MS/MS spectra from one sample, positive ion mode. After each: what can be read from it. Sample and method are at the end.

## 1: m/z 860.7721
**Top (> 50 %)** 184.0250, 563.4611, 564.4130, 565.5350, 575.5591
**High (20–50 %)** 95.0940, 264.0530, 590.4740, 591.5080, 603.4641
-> Best ion formula, uncertain: C54H102NO6+. A better scan would help confirm this. Some main peaks are unassigned, so the spectrum may be mixed. RT = 41.0 min

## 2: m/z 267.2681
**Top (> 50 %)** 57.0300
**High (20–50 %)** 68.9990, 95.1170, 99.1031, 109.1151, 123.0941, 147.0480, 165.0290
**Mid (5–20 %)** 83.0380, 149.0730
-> Formula: undetermined. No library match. RT = 41.0 min

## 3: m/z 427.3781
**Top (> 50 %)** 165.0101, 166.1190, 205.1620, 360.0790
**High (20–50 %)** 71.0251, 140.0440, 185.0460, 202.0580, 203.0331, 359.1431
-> Best ion formula, uncertain: C26H51O4+. Some main peaks are unassigned, so the spectrum may be mixed. RT = 41.0 min

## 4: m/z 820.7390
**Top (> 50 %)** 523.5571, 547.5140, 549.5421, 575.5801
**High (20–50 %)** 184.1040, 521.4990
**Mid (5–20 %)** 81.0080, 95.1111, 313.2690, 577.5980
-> Best ion formula, uncertain: C51H98NO6+. RT = 41.0 min

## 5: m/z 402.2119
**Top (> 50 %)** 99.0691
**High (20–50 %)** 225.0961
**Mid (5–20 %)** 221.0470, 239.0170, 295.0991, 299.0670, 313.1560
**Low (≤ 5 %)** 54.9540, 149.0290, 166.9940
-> Reads as siloxane background ion. A better scan would help confirm this. Estimated probability 0.93. RT = 41.0 min

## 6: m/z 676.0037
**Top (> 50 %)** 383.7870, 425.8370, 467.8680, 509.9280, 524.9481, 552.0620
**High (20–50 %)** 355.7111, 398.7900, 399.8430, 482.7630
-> Reads as inorganic or metal-containing ion. Estimated probability 0.65. RT = 41.0 min

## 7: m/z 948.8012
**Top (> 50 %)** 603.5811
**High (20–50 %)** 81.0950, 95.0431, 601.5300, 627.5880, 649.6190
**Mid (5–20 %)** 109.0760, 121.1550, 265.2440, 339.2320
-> Best ion formula, uncertain: C61H106NO6+. RT = 41.0 min

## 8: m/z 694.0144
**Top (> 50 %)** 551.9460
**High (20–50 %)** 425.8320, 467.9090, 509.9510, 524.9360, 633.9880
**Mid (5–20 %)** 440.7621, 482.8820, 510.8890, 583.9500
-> Reads as inorganic or metal-containing ion. Estimated probability 0.65. RT = 41.0 min

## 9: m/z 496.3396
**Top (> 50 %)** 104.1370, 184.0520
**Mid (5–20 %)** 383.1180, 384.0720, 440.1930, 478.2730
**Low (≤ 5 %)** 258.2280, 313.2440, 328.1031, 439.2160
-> Best ion formula, uncertain: C24H51NO7P+. RT = 41.0 min

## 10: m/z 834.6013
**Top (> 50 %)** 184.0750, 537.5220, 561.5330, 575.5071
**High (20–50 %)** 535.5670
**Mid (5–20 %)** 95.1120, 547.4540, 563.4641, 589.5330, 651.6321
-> Ion C48H85NO8P+, likely [M+H]+ of C48H84NO8P; structure open. Class: Glycerophospholipids. Estimated probability 0.81. RT = 41.0 min.
Annotated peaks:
  m/z 589.5330 C42H69O+
  m/z 563.4641 C35H63O5+
  m/z 537.5220 C35H69O3+
  m/z 184.0750 C12H10NO+

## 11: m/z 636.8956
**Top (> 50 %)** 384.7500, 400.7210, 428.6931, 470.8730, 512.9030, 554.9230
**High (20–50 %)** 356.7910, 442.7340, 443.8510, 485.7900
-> Reads as inorganic or metal-containing ion. Estimated probability 0.65. RT = 41.0 min

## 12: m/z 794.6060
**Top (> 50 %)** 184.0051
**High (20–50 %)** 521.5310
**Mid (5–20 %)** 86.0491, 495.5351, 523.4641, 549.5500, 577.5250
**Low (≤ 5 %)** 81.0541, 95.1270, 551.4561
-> Composition C46H85NO7P+; not identified further. A better scan would help confirm this. Some main peaks are unassigned, so the spectrum may be mixed. RT = 41.0 min

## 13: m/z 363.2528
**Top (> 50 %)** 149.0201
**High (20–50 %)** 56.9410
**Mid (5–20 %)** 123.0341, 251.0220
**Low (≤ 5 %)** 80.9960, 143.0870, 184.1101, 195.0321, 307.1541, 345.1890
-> Best ion formula, uncertain: C22H35O4+. Some main peaks are unassigned, so the spectrum may be mixed. RT = 41.0 min

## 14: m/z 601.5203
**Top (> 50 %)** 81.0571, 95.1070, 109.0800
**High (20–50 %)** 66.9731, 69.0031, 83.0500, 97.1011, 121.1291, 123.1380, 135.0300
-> Formula: undetermined. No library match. RT = 41.0 min

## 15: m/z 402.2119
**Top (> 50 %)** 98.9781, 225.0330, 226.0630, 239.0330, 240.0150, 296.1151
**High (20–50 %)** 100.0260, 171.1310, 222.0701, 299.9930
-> Best ion formula, uncertain: C19H32NO8+. Some main peaks are unassigned, so the spectrum may be mixed. RT = 41.0 min

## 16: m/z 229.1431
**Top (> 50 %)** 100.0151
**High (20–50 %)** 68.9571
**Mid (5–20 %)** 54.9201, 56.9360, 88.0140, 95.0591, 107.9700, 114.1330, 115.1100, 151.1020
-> Best ion formula, uncertain: C12H21O4+. This ion alone may not settle the call. Estimated probability 0.68. RT = 41.0 min

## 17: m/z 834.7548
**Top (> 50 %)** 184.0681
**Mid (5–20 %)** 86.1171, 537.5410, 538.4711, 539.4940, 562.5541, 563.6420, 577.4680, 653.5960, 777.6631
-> Best ion formula, uncertain: C52H100NO6+. Some main peaks are unassigned, so the spectrum may be mixed. RT = 41.0 min

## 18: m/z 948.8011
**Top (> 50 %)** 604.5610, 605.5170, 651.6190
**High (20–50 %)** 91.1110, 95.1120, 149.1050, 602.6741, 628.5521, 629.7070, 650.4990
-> Best ion formula, uncertain: C61H106NO6+. RT = 41.0 min

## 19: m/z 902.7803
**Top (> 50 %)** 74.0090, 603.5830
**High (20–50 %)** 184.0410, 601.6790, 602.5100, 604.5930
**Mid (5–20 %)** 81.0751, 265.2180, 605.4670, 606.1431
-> Best ion formula, uncertain: C56H104NO7+. This ion alone may not settle the call. RT = 41.1 min

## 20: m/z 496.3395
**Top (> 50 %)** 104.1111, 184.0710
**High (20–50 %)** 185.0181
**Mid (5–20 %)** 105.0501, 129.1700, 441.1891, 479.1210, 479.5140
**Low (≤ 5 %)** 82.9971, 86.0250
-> Composition C24H51NO7P+; not identified further. Some main peaks are unassigned, so the spectrum may be mixed. RT = 41.1 min

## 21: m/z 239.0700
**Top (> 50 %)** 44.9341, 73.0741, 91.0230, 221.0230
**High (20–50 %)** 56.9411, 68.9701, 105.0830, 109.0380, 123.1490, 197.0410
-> Formula: undetermined. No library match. RT = 41.1 min

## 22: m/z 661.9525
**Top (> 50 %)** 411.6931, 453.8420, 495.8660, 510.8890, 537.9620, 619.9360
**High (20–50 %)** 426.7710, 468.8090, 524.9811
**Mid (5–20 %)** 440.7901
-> Reads as inorganic or metal-containing ion. Estimated probability 0.65. RT = 41.1 min

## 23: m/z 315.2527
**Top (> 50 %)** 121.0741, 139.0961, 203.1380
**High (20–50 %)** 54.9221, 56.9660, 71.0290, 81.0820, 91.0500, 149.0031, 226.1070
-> Composition C18H35O4+; not identified further. A better scan would help confirm this. Some main peaks are unassigned, so the spectrum may be mixed. RT = 41.1 min

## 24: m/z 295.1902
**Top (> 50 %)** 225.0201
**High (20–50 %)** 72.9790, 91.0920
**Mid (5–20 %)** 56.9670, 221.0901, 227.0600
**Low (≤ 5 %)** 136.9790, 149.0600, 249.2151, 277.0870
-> Reads as siloxane background ion. A better scan would help confirm this. Estimated probability 0.93. RT = 41.1 min

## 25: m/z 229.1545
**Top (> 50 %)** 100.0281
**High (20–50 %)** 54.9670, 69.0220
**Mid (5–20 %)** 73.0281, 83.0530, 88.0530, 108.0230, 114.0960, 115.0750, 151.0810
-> Best ion formula, uncertain: C11H21N2O3+. A better scan would help confirm this. RT = 41.1 min

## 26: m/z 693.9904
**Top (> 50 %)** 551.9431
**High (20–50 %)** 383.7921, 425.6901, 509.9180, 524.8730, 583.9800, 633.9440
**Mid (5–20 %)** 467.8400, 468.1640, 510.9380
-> Reads as inorganic or metal-containing ion. Estimated probability 0.65. RT = 41.1 min

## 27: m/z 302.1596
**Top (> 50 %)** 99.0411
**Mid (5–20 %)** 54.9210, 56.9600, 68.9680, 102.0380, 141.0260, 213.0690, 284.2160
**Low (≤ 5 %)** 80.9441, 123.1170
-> Composition C14H24NO6+; not identified further. A better scan would help confirm this. Some main peaks are unassigned, so the spectrum may be mixed. RT = 41.1 min

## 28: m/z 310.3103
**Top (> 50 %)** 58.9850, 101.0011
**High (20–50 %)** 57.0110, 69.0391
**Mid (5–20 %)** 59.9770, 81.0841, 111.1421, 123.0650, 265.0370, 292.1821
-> Formula: undetermined. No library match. RT = 41.1 min

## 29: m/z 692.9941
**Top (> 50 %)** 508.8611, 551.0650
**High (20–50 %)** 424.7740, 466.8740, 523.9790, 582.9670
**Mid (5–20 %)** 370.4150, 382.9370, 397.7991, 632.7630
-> Reads as inorganic or metal-containing ion. Estimated probability 0.65. RT = 41.1 min

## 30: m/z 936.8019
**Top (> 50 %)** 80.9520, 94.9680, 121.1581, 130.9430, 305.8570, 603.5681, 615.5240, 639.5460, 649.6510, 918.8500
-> Best ion formula, uncertain: C60H106NO6+. Some main peaks are unassigned, so the spectrum may be mixed. RT = 41.1 min

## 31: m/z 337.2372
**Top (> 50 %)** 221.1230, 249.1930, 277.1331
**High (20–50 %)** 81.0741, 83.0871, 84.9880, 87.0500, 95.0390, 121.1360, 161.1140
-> Best ion formula, uncertain: C20H33O4+. Some main peaks are unassigned, so the spectrum may be mixed. RT = 41.1 min

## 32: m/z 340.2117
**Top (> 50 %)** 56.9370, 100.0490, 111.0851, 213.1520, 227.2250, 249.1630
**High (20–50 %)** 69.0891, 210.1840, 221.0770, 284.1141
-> Best ion formula, uncertain: C18H30NO5+. RT = 41.1 min

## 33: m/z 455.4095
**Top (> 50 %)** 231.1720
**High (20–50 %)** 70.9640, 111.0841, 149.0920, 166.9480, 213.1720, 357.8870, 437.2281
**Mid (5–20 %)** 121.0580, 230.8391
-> Formula: undetermined. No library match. RT = 41.1 min

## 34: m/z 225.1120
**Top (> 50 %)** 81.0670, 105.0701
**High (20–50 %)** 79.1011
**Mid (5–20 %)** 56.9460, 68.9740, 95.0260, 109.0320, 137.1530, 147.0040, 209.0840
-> Best ion formula, uncertain: C12H17O4+. RT = 41.1 min

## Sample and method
Organism: Homo sapiens
Acquired on: Orbitrap Eclipse
Sample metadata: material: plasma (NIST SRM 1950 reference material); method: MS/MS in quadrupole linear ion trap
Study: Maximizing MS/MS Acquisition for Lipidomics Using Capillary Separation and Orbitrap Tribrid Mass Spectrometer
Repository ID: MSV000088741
